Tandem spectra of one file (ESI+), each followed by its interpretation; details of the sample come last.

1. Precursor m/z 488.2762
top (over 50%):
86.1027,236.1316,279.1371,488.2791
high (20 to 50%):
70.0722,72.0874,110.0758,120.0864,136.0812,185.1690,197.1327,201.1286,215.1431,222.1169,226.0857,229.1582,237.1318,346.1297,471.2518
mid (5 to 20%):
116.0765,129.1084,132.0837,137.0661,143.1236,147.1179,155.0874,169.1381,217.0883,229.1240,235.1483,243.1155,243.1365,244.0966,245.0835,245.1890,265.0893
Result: Best ion formula, uncertain: C26H38N3O6+. Likely class: Phenols. A better scan would help confirm this. Retention time: 3.3 min.
Assigned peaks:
- 488.2791 C26H38N3O6+ precursor
- 471.2518 C26H35N2O6+ (loss of NH3)
- 346.1297 C18H20NO6+
- 265.0893 C17H13O3+
- 245.1890 C12H25N2O3+
- 245.0835 C14H13O4+
- 243.1365 C11H19N2O4+
- 243.1155 C14H15N2O2+
- 235.1483 C18H19+
- 229.1240 C15H17O2+
- 217.0883 C13H13O3+
- 201.1286 C14H17O+
- 197.1327 C15H17+
- 155.0874 C12H11+
- 147.1179 C11H15+

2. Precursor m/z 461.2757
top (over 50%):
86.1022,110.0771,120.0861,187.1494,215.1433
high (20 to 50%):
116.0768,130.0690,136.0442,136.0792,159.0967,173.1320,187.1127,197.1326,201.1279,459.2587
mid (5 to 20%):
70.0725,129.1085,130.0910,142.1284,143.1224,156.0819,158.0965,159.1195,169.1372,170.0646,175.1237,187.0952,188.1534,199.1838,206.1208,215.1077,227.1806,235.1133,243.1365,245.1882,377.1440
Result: By mass alone: 156.0819 C11H10N+. Formula: undetermined. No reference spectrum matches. Retention time: 3.8 min.

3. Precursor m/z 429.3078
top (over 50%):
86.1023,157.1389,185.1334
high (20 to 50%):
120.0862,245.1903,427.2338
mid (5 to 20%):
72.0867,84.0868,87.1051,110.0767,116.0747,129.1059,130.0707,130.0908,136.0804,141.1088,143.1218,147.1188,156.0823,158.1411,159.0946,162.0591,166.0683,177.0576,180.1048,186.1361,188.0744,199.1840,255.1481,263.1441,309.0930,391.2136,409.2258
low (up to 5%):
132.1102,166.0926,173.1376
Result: C21H41N4O5+; most likely C21H40N4O5 as [M+H]+. No structure assigned. Much of the strong signal is not assigned to this ion. Retention time: 3.9 min.

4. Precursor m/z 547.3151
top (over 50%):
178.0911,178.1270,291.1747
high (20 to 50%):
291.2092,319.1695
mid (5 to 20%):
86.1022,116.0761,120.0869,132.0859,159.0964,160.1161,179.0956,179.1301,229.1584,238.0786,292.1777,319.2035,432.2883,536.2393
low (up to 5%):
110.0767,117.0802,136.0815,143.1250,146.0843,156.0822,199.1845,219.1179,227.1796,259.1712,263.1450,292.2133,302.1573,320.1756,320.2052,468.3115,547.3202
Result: Best ion formula, uncertain: C28H43N4O7+. Retention time: 4.1 min.

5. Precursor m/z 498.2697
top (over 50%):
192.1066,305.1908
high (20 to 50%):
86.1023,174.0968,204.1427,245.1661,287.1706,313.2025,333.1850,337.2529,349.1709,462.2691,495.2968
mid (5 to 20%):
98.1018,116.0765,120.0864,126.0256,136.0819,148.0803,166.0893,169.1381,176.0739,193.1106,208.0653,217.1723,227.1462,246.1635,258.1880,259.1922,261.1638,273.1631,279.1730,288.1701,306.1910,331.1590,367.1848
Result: Best ion formula, uncertain: C21H36N7O7+. The call may need more than this one scan. Retention time: 4.7 min.
Assigned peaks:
- 279.1730 C15H23N2O3+
- 258.1880 C17H24NO+
- 245.1661 C15H21N2O+
- 217.1723 C14H21N2+

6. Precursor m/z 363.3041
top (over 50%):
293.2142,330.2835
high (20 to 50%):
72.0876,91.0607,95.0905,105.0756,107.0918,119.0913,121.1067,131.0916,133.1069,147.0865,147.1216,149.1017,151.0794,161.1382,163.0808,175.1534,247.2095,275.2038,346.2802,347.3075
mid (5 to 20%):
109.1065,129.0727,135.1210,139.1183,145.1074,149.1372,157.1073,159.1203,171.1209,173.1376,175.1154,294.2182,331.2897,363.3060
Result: Neutral losses: NH3 to 346.2802. Candidate ion formulas, none certain: C22H39N2O2+ (score 0.18, explains 19%). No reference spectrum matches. Retention time: 5.4 min.

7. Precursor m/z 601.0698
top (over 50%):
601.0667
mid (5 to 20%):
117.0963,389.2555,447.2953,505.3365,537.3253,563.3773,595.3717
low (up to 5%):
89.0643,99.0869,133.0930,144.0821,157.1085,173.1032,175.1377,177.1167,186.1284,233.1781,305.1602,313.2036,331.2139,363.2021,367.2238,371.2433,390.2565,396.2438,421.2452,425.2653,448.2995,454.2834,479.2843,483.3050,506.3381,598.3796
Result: By mass alone: 173.1032 C6H13N4O2+, 144.0821 C10H10N+. Formula: undetermined. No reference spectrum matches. Retention time: 9.1 min.

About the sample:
Source: Mus musculus
MS platform: impact
Run details: treatment: Trypanosoma cruzi infection (CL+Luc); material: feces; method: LC-MS C18 positive ESI, maXis Impact; extract: 50% methanol; health: Chagas disease (infected); latitude and longitude as deposited: 32.84 N, 117.26 W; infection phase: post; time: day 3 post-infection
